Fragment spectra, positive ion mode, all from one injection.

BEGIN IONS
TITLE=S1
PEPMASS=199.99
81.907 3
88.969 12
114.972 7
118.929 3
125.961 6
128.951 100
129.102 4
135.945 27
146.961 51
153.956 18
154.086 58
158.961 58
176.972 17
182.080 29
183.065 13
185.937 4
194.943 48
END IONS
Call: Likely inorganic or metal-containing ion. Retention 1.7 min.

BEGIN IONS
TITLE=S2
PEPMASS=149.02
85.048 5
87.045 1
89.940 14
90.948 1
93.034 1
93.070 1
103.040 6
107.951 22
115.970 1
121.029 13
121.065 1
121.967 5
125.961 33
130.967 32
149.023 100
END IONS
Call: Likely inorganic or metal-containing ion. Retention 1.7 min.

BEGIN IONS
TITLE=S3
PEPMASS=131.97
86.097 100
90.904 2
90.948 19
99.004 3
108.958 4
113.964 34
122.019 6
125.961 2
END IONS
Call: Likely inorganic or metal-containing ion. Retention 1.7 min.

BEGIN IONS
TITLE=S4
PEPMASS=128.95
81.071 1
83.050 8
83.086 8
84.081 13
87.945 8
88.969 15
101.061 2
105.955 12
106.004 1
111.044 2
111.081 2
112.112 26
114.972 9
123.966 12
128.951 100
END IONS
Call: Likely inorganic or metal-containing ion. A better scan would help confirm this. Retention 1.8 min.

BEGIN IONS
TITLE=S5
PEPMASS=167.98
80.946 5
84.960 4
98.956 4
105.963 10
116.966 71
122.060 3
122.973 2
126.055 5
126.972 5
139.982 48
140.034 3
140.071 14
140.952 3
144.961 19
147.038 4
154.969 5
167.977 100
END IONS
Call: Likely inorganic or metal-containing ion. Retention 1.8 min.

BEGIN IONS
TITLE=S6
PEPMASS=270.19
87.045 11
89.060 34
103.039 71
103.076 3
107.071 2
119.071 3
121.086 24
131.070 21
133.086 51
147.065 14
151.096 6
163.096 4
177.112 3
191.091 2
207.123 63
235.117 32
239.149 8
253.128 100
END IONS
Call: Fragments with one fitting formula: 121.086 C5H13O3+. Retention 1.9 min.

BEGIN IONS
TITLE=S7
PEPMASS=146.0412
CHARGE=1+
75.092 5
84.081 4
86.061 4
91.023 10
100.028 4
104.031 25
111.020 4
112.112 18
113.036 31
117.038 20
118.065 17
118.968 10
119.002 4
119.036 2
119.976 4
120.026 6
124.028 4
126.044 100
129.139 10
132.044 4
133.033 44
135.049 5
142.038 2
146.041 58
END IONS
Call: Unassigned. Retention 1.9 min.

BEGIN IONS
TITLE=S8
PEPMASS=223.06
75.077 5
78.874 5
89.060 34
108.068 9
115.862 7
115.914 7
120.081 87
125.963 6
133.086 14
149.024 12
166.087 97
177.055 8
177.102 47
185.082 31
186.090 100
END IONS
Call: Fragments with one fitting formula: 89.060 C4H9O2+. Often a marker: 89.060 (polyethylene glycol unit); isomers are possible. Retention 1.9 min.

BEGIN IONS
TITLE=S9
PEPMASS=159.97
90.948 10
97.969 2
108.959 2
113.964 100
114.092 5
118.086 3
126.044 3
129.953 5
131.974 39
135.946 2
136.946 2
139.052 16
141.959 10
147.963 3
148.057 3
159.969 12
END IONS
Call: Likely inorganic or metal-containing ion. Retention 1.9 min.

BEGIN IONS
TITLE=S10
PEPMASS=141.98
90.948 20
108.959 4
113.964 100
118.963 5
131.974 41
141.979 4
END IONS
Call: Likely inorganic or metal-containing ion. Retention 1.9 min.

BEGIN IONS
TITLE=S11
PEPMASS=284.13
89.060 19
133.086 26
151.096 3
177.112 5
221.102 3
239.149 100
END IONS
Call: Fragments with one fitting formula: 89.060 C4H9O2+. Often a marker: 89.060 (polyethylene glycol unit); isomers are possible. Retention 1.9 min.

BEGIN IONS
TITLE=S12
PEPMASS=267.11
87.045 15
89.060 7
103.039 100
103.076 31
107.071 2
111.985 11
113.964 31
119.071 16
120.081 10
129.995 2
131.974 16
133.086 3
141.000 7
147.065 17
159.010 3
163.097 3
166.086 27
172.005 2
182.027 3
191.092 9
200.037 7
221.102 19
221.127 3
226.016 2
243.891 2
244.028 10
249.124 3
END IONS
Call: Fragments with one fitting formula: 120.081 C8H10N+, 119.071 C5H11O3+, 103.076 C5H11O2+, 103.039 C4H7O3+, 89.060 C4H9O2+, 87.045 C4H7O2+. Retention 2.0 min.

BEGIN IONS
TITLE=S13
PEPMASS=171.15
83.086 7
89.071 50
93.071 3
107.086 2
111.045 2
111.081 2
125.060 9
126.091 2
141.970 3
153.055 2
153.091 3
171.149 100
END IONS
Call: Fragments with one fitting formula: 89.071 C3H9N2O+, 83.086 C6H11+. Retention 2.0 min.

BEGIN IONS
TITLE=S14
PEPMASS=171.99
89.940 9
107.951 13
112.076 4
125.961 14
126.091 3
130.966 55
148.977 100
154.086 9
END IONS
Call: Likely inorganic or metal-containing ion. Retention 2.0 min.

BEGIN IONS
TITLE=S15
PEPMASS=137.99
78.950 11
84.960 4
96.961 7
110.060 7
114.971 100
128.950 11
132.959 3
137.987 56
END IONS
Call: Likely inorganic or metal-containing ion. Retention 2.0 min.

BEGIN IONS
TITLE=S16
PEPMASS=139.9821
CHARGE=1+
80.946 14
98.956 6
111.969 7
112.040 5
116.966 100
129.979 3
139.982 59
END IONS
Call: Likely inorganic or metal-containing ion. Retention 2.0 min.

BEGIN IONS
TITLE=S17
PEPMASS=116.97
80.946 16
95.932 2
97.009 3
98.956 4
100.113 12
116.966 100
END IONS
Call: Likely inorganic or metal-containing ion. A better scan would help confirm this. Retention 2.0 min.

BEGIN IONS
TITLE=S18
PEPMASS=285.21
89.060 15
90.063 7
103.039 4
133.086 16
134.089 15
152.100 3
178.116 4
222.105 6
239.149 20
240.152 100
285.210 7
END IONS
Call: Ion formula C12H30NO6+; adduct and structure open. What was isolated is the M+1 isotope of that ion. Retention 2.0 min.

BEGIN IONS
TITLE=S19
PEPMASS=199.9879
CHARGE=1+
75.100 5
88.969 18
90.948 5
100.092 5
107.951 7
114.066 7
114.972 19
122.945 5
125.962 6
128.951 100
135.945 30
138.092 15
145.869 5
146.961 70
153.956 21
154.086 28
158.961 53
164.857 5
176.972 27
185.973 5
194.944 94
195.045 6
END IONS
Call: Likely inorganic or metal-containing ion. Retention 2.1 min.

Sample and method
Sample origin: Homo sapiens
Instrument: Q Exactive
Method: Q Exactive
Material: feces
Title: AMG SeedGrant
Repository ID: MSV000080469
